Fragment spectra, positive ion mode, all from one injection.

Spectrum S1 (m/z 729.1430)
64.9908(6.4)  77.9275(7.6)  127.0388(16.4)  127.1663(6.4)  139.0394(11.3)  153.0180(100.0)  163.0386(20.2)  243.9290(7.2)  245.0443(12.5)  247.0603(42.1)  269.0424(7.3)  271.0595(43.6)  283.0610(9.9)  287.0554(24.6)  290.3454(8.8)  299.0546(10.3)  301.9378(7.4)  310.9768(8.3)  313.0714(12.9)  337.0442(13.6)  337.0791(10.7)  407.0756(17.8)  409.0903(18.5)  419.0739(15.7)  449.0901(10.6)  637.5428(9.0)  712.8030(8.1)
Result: C37H29O16+; most likely C37H28O16 as [M+H]+. No structure assigned. Confidence 0.76. Observed at 117 s.
Assigned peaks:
  127.0388 = C6H7O3+
  139.0394 = C7H7O3+
  153.0180 = C7H5O4+
  163.0386 = C9H7O3+
  245.0443 = C13H9O5+
  247.0603 = C13H11O5+
  271.0595 = C15H11O5+
  283.0610 = C16H11O5+
  287.0554 = C15H11O6+
  299.0546 = C16H11O6+
  313.0714 = C17H13O6+
  407.0756 = C22H15O8+

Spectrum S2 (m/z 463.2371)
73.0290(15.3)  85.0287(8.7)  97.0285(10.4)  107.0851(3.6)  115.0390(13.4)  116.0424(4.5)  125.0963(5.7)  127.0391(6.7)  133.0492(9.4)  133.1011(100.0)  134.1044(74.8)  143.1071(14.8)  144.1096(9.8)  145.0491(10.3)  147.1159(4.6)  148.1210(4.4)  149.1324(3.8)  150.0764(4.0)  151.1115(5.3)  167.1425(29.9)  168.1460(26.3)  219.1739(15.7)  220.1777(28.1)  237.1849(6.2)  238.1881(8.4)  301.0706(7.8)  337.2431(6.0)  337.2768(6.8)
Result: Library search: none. No confident formula. Low-mass fragments fit 151.1115 C10H15O+, 143.1071 C8H15O2+, 133.1011 C10H13+, 127.0391 C6H7O3+, 125.0963 C8H13O+, 115.0390 C5H7O3+, 97.0285 C5H5O2+, 85.0287 C4H5O2+. Observed at 309 s.

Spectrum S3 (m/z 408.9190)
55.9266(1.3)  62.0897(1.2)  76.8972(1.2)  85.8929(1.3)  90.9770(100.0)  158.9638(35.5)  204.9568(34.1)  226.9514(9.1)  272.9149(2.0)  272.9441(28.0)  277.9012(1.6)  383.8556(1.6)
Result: Likely inorganic or metal-containing ion. Confidence 0.80. Observed at 106 s.

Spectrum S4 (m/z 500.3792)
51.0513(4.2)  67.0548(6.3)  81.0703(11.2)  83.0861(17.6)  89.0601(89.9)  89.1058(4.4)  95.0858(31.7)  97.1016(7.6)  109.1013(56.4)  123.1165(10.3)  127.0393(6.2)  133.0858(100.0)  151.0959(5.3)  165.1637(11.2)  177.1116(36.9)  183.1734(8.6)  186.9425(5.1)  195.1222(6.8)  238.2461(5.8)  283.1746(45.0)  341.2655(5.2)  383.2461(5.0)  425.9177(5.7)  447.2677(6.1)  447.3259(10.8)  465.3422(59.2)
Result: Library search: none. No confident formula. Mass differences fit H2O + NH3 to 465.3422. Low-mass fragments fit 165.1637 C12H21+, 133.0858 C6H13O3+, 127.0393 C6H7O3+, 123.1165 C9H15+, 109.1013 C8H13+, 97.1016 C7H13+, 95.0858 C7H11+, 89.0601 C4H9O2+, 81.0703 C6H9+. Observed at 329 s.

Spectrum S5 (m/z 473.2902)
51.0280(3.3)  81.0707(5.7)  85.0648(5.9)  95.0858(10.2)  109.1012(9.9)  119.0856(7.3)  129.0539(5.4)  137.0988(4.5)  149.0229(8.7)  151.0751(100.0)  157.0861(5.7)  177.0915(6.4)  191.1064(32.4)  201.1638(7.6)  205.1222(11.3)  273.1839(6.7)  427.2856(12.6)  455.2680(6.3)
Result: Ion formula probably C28H41O6+. Confidence 0.73. Observed at 294 s.
Assigned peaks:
  81.0707 = C6H9+
  85.0648 = C5H9O+
  95.0858 = C7H11+
  109.1012 = C8H13+
  119.0856 = C9H11+
  129.0539 = C6H9O3+
  149.0229 = C8H5O3+
  151.0751 = C9H11O2+
  157.0861 = C8H13O3+
  177.0915 = C11H13O2+
  191.1064 = C12H15O2+
  201.1638 = C15H21+
  205.1222 = C13H17O2+
  427.2856 = C27H39O4+

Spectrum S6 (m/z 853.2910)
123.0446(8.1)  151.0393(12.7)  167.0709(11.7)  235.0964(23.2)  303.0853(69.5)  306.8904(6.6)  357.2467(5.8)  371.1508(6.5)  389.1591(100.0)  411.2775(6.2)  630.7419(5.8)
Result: Ion formula probably C41H50NaO18+. This ion alone may not settle the call. Confidence 0.70. Observed at 299 s.
Assigned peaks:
  123.0446 = C7H7O2+
  151.0393 = C8H7O3+
  167.0709 = C9H11O3+
  235.0964 = C13H15O4+
  389.1591 = C21H25O7+

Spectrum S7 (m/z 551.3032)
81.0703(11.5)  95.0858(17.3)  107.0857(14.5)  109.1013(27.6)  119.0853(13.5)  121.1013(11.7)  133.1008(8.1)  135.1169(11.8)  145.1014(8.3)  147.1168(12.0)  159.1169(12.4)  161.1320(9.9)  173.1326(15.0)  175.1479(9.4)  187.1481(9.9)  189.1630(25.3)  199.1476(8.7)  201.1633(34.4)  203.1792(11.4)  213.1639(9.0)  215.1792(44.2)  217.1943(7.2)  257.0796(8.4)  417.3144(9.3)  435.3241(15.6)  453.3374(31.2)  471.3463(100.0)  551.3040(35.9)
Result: Ion formula probably C30H47O7S+. Confidence 0.53. Observed at 314 s.
Assigned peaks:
  81.0703 = C6H9+
  95.0858 = C7H11+
  107.0857 = C8H11+
  109.1013 = C8H13+
  119.0853 = C9H11+
  121.1013 = C9H13+
  133.1008 = C10H13+
  135.1169 = C10H15+
  145.1014 = C11H13+
  147.1168 = C11H15+
  159.1169 = C12H15+
  161.1320 = C12H17+
  173.1326 = C13H17+
  175.1479 = C13H19+
  187.1481 = C14H19+
  189.1630 = C14H21+
  199.1476 = C15H19+
  201.1633 = C15H21+
  203.1792 = C15H23+
  213.1639 = C16H21+
  215.1792 = C16H23+
  217.1943 = C16H25+
  453.3374 = C30H45O3+
  471.3463 = C30H47O4+
  551.3040 = C30H47O7S+ precursor

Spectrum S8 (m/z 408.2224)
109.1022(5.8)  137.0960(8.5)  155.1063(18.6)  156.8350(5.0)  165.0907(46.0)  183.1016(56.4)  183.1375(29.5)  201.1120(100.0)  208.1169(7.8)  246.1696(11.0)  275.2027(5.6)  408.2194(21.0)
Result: C18H34NO9+; most likely C18H30O9 as [M+NH4]+. No structure assigned. This scan alone may not settle the call. Confidence 0.91. Observed at 260 s.
Assigned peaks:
  109.1022 = C8H13+
  137.0960 = C9H13O+
  155.1063 = C9H15O2+
  165.0907 = C10H13O2+
  183.1016 = C10H15O3+
  183.1375 = C11H19O2+
  201.1120 = C10H17O4+
  246.1696 = C12H24NO4+
  408.2194 = C18H34NO9+ precursor

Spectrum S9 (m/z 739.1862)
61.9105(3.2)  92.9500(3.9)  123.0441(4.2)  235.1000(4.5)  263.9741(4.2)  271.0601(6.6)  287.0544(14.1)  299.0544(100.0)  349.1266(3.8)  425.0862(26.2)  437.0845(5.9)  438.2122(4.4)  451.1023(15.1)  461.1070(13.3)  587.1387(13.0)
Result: [M+H]+ of C36H34O17; a weak lead is OCC1OC(OC2C3c4c(O)cc(O)cc4OC2(c2ccc(O)c(O)c2)Oc2cc(O)c4c(c23)OC(c2ccc(O)c(O)c2)C(O)C4)C(O)C(O)C1O or something close to it. Class: Flavonoids. Confidence 0.52. Observed at 256 s.
Assigned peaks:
  123.0441 = C7H7O2+
  271.0601 = C15H11O5+
  287.0544 = C15H11O6+
  299.0544 = C16H11O6+
  425.0862 = C22H17O9+
  451.1023 = C24H19O9+
  461.1070 = C22H21O11+
  587.1387 = C28H27O14+
Candidates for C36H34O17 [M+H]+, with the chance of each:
  OCC1OC(OC2C3c4c(O)cc(O)cc4OC2(c2ccc(O)c(O)c2)Oc2cc(O)c4c(c23)OC(c2ccc(O)c(O)c2)C(O)C4)C(O)C(O)C1O, p=13%
  OCC1OC(Oc2cc(O)c3c(c2)OC2(c4ccc(O)c(O)c4)Oc4cc(O)c5c(c4C3C2O)OC(c2ccc(O)c(O)c2)C(O)C5)C(O)C(O)C1O (in silico), p=4%
  other, p=83%

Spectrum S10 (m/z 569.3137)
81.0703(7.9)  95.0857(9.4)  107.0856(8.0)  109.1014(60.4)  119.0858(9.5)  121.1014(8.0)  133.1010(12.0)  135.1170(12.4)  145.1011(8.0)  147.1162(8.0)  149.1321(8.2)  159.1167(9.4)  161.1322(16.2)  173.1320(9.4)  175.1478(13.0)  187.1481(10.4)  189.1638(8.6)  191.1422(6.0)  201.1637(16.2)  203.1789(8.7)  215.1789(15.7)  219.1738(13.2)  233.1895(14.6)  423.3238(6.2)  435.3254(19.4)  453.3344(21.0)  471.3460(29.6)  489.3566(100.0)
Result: Ion formula probably C30H49O8S+. Confidence 0.70. Observed at 315 s.
Assigned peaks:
  81.0703 = C6H9+
  95.0857 = C7H11+
  107.0856 = C8H11+
  109.1014 = C8H13+
  119.0858 = C9H11+
  121.1014 = C9H13+
  133.1010 = C10H13+
  135.1170 = C10H15+
  145.1011 = C11H13+
  147.1162 = C11H15+
  149.1321 = C11H17+
  159.1167 = C12H15+
  161.1322 = C12H17+
  173.1320 = C13H17+
  175.1478 = C13H19+
  187.1481 = C14H19+
  189.1638 = C14H21+
  191.1422 = C13H19O+
  201.1637 = C15H21+
  203.1789 = C15H23+
  215.1789 = C16H23+
  219.1738 = C15H23O+
  233.1895 = C16H25O+
  471.3460 = C30H47O4+
  489.3566 = C30H49O5+

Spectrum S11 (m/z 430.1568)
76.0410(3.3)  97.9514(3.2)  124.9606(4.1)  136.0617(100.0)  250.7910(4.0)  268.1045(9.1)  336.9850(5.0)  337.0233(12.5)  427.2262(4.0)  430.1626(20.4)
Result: [M+H]+ of C16H23N5O9; a weak lead is Nc1ncnc2c1ncn2C1OC(CO)C(OC2OC(CO)C(O)C(O)C2O)C1O or something close to it. This scan alone may not settle the call. Confidence 0.51. Observed at 113 s.
Assigned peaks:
  136.0617 = C5H6N5+
  268.1045 = C10H14N5O4+
Candidates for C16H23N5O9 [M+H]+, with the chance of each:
  Nc1ncnc2c1ncn2C1OC(CO)C(OC2OC(CO)C(O)C(O)C2O)C1O, p=22%
  Nc1ncnc2c1ncn2C1OC(COC2OC(CO)C(O)C(O)C2O)C(O)C1O (in silico), p=6%
  other, p=72%

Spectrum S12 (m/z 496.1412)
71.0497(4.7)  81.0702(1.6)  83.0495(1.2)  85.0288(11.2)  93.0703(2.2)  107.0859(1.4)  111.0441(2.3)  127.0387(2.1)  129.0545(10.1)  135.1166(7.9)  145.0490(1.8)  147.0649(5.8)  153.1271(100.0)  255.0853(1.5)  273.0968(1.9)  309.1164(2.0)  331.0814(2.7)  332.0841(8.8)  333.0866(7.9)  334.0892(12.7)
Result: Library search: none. No confident formula. Mass differences fit C6H10O5 to 334.0892. Low-mass fragments fit 153.1271 C10H17O+, 147.0649 C6H11O4+, 135.1166 C10H15+, 129.0545 C6H9O3+, 85.0288 C4H5O2+. Observed at 271 s.

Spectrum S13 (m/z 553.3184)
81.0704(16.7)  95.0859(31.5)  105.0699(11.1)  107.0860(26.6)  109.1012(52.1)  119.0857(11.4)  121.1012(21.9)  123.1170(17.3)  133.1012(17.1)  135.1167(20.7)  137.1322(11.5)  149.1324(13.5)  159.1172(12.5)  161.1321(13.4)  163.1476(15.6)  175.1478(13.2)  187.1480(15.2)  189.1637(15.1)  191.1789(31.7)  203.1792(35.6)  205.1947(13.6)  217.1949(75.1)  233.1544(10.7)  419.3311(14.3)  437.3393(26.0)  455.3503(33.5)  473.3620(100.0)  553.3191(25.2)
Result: Ion formula probably C30H49O7S+. Confidence 0.68. Observed at 305 s.
Assigned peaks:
  81.0704 = C6H9+
  95.0859 = C7H11+
  105.0699 = C8H9+
  107.0860 = C8H11+
  109.1012 = C8H13+
  119.0857 = C9H11+
  121.1012 = C9H13+
  123.1170 = C9H15+
  133.1012 = C10H13+
  135.1167 = C10H15+
  137.1322 = C10H17+
  149.1324 = C11H17+
  159.1172 = C12H15+
  161.1321 = C12H17+
  163.1476 = C12H19+
  175.1478 = C13H19+
  187.1480 = C14H19+
  189.1637 = C14H21+
  191.1789 = C14H23+
  203.1792 = C15H23+
  205.1947 = C15H25+
  217.1949 = C16H25+
  233.1544 = C15H21O2+
  473.3620 = C30H49O4+
  553.3191 = C30H49O7S+ precursor

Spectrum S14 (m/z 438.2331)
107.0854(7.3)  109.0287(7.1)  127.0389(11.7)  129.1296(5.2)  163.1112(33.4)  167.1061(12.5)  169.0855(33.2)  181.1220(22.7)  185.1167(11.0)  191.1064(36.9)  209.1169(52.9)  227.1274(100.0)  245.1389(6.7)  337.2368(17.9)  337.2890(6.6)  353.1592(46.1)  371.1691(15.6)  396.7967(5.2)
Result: C19H36NO10+; most likely C19H32O10 as [M+NH4]+. No structure assigned. This scan alone may not settle the call. Confidence 0.89. Observed at 290 s.
Assigned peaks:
  107.0854 = C8H11+
  109.0287 = C6H5O2+
  127.0389 = C6H7O3+
  163.1112 = C11H15O+
  167.1061 = C10H15O2+
  169.0855 = C9H13O3+
  181.1220 = C11H17O2+
  185.1167 = C10H17O3+
  191.1064 = C12H15O2+
  209.1169 = C12H17O3+
  227.1274 = C12H19O4+
  245.1389 = C12H21O5+
  353.1592 = C18H25O7+
  371.1691 = C18H27O8+
Candidates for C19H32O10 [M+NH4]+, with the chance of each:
  C=CC(CCC=CC)OC1OC(COC2OCC(O)C(O)C2O)C(O)C(O)C1O (in silico), p=11%
  other, p=89%

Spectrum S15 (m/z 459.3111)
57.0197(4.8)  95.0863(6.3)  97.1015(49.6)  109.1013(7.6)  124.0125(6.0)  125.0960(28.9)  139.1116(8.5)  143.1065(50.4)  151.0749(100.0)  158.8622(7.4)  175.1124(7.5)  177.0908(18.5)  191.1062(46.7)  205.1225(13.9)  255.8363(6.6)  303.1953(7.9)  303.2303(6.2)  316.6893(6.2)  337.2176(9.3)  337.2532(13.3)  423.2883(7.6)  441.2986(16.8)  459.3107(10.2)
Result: Ion formula probably C28H43O5+. This scan alone may not settle the call. Confidence 0.75. Observed at 300 s.
Assigned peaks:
  95.0863 = C7H11+
  97.1015 = C7H13+
  109.1013 = C8H13+
  125.0960 = C8H13O+
  139.1116 = C9H15O+
  143.1065 = C8H15O2+
  151.0749 = C9H11O2+
  175.1124 = C12H15O+
  177.0908 = C11H13O2+
  191.1062 = C12H15O2+
  205.1225 = C13H17O2+
  303.1953 = C19H27O3+
  337.2532 = C24H33O+
  423.2883 = C28H39O3+
  459.3107 = C28H43O5+ precursor

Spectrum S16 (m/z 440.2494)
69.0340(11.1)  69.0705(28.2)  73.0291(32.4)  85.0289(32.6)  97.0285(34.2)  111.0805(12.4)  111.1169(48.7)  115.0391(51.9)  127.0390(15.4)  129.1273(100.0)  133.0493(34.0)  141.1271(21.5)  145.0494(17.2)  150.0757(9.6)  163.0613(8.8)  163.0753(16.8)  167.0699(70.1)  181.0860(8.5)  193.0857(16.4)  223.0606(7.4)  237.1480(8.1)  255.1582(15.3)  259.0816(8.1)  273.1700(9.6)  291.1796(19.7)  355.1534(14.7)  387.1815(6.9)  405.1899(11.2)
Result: [M+NH4]+ of C19H34O10; a weak lead is 1-Octen-3-yl primeveroside, C=CC(CCCCC)OC1OC(COC2OCC(O)C(O)C2O)C(O)C(O)C1O or something close to it. Confidence 0.57. Observed at 293 s.
Assigned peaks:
  69.0340 = C4H5O+
  69.0705 = C5H9+
  73.0291 = C3H5O2+
  85.0289 = C4H5O2+
  97.0285 = C5H5O2+
  111.0805 = C7H11O+
  111.1169 = C8H15+
  115.0391 = C5H7O3+
  127.0390 = C6H7O3+
  129.1273 = C8H17O+
  133.0493 = C5H9O4+
  141.1271 = C9H17O+
  145.0494 = C6H9O4+
  150.0757 = C5H12NO4+
  163.0753 = C10H11O2+
  167.0699 = C9H11O3+
  181.0860 = C10H13O3+
  193.0857 = C11H13O3+
  223.0606 = C11H11O5+
  237.1480 = C14H21O3+
  273.1700 = C14H25O5+
  291.1796 = C14H27O6+

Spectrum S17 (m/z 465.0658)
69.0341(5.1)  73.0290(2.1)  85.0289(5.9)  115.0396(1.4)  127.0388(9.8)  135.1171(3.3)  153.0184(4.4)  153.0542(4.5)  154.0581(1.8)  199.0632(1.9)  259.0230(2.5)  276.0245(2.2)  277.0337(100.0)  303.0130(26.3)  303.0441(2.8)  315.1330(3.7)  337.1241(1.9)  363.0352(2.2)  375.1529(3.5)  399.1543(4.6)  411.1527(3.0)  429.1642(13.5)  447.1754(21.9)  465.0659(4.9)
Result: [M+H-H2O]+ of C20H18O14; a weak lead is O=C1OCC2OC(O)C(OC(=O)c3cc(O)c(O)c(O)c3-c3c1cc(O)c(O)c3O)C(O)C2O or something close to it. Confidence 0.50. Observed at 232 s.
Assigned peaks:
  69.0341 = C4H5O+
  85.0289 = C4H5O2+
  127.0388 = C6H7O3+
  153.0184 = C7H5O4+
  153.0542 = C8H9O3+
  277.0337 = C13H9O7+
  465.0659 = C20H17O13+ precursor
Candidates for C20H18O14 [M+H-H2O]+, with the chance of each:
  O=C1OCC2OC(O)C(O)C(OC(=O)c3cc(O)c(O)c(O)c3-c3c1cc(O)c(O)c3O)C2O, p=5%
  O=C1OCC2OC(O)C(OC(=O)c3cc(O)c(O)c(O)c3-c3c1cc(O)c(O)c3O)C(O)C2O, p=4%
  O=C1OC2C(O)OC(CO)C(O)C2OC(=O)c2cc(O)c(O)c(O)c2-c2c1cc(O)c(O)c2O, p=4%
  O=CC(O)C1OC(=O)c2cc(O)c(O)c(O)c2-c2c(cc(O)c(O)c2O)C(=O)OCC(O)C1O, p=4%
  O=C1OCC2OC(O)C(O)C(O)C2OC(=O)c2cc(O)c(O)c(O)c2-c2c1cc(O)c(O)c2O, p=4%
  other, p=79%

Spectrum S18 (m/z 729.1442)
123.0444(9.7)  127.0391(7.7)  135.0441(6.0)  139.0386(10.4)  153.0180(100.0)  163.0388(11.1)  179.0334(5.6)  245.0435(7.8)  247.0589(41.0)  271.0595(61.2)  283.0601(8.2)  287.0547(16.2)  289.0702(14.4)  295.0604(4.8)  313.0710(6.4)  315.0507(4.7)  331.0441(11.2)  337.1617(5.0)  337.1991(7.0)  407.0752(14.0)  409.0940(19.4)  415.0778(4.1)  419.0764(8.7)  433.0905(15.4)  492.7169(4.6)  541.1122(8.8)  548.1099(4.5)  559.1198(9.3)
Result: C37H29O16+; most likely C37H28O16 as [M+H]+. No structure assigned. Confidence 0.78. Observed at 249 s.
Assigned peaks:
  123.0444 = C7H7O2+
  127.0391 = C6H7O3+
  135.0441 = C8H7O2+
  139.0386 = C7H7O3+
  153.0180 = C7H5O4+
  163.0388 = C9H7O3+
  179.0334 = C9H7O4+
  245.0435 = C13H9O5+
  271.0595 = C15H11O5+
  283.0601 = C16H11O5+
  287.0547 = C15H11O6+
  289.0702 = C15H13O6+
  295.0604 = C17H11O5+
  313.0710 = C17H13O6+
  315.0507 = C16H11O7+
  331.0441 = C16H11O8+
  407.0752 = C22H15O8+
  419.0764 = C23H15O8+
  541.1122 = C30H21O10+

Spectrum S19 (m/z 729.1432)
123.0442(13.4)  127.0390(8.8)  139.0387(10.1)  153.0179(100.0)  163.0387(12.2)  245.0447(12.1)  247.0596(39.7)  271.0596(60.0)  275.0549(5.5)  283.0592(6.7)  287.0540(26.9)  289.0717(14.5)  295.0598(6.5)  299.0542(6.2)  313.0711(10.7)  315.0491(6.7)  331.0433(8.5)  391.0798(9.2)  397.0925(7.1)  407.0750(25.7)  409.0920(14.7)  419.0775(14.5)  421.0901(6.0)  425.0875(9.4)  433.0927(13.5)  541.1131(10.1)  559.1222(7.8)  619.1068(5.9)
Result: C37H29O16+; most likely C37H28O16 as [M+H]+. No structure assigned. Confidence 0.78. Observed at 225 s.
Assigned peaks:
  123.0442 = C7H7O2+
  127.0390 = C6H7O3+
  139.0387 = C7H7O3+
  153.0179 = C7H5O4+
  163.0387 = C9H7O3+
  245.0447 = C13H9O5+
  247.0596 = C13H11O5+
  271.0596 = C15H11O5+
  275.0549 = C14H11O6+
  283.0592 = C16H11O5+
  289.0717 = C15H13O6+
  295.0598 = C17H11O5+
  299.0542 = C16H11O6+
  313.0711 = C17H13O6+
  315.0491 = C16H11O7+
  397.0925 = C21H17O8+
  407.0750 = C22H15O8+
  409.0920 = C22H17O8+
  425.0875 = C22H17O9+
  433.0927 = C24H17O8+
  541.1131 = C30H21O10+
  559.1222 = C30H23O11+
  619.1068 = C31H23O14+

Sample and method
Organism or sample type: Cunonia capensis
Instrument: Orbitrap Fusion
Setting: botanical garden, adult live plants
Material: stem
Study: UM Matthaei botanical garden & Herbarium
Keywords: Plant peptides
Accession: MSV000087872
